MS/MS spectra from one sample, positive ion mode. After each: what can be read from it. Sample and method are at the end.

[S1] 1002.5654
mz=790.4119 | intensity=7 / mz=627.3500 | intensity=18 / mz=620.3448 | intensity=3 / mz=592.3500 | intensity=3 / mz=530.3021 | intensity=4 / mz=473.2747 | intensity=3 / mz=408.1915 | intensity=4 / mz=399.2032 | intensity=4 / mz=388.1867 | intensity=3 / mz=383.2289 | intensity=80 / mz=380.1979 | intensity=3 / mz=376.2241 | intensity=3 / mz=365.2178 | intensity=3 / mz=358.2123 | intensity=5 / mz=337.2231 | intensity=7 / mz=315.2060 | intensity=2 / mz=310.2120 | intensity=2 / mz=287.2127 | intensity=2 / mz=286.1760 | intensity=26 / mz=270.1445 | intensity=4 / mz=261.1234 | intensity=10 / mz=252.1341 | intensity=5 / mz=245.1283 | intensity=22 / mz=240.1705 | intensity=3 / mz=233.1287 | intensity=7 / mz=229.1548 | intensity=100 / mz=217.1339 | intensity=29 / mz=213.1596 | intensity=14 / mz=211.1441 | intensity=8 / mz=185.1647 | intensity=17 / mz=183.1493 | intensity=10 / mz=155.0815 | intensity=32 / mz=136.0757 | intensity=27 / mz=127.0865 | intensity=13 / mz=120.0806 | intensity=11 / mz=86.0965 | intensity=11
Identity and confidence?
Best ion formula, uncertain: C52H76N9O11+. Elutes at 201 s.

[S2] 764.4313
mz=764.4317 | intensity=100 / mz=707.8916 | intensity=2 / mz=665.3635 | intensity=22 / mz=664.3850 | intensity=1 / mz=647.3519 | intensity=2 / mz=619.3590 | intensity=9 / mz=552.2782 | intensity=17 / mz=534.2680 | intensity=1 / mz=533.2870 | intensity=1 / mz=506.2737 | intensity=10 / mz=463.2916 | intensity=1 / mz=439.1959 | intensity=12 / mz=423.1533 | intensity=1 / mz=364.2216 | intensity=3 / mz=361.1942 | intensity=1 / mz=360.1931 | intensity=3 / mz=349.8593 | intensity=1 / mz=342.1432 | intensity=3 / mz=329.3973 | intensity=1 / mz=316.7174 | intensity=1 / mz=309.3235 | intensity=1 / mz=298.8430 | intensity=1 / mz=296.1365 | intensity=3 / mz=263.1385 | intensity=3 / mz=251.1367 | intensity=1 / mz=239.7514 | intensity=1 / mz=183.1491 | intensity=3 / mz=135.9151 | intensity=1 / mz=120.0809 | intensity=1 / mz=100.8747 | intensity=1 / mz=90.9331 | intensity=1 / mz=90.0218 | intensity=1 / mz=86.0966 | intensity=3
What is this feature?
Tentatively CCC(C)C(NC(=O)C(NC(=O)C1CCCN1C(=O)C(Cc1ccccc1)NC(=O)C1CCCN1C(=O)CN)C(C)CC)C(=O)NC(C(=O)O)C(C)C or a related isomer (C38H59N7O8, [M+Na]+). Elutes at 201 s.
Structure candidates for C38H59N7O8 [M+Na]+, most likely first: CCC(C)C(NC(=O)C(NC(=O)C1CCCN1C(=O)C(Cc1ccccc1)NC(=O)C1CCCN1C(=O)CN)C(C)CC)C(=O)NC(C(=O)O)C(C)C 34%; CCC(C)C(NC(=O)C1CCCN1C(=O)C(Cc1ccccc1)NC(=O)C1CCCN1C(=O)CN)C(=O)NC(CC(C)C)C(=O)NC(C(=O)O)C(C)C 16%; not listed 50%

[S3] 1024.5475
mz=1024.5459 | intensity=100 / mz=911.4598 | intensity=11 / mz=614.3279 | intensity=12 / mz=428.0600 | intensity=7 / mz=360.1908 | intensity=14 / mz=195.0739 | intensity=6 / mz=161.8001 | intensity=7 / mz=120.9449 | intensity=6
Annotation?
Best ion formula, uncertain: C52H75N9NaO11+. A better scan would help confirm this. Elutes at 201 s.

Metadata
Listed for the study as a whole: Pseudomonas, Bacillus
Acquired on: Q Exactive
Sample metadata: medium: LB; time: 24 hours
Project: Pseud Bac timecourse
MassIVE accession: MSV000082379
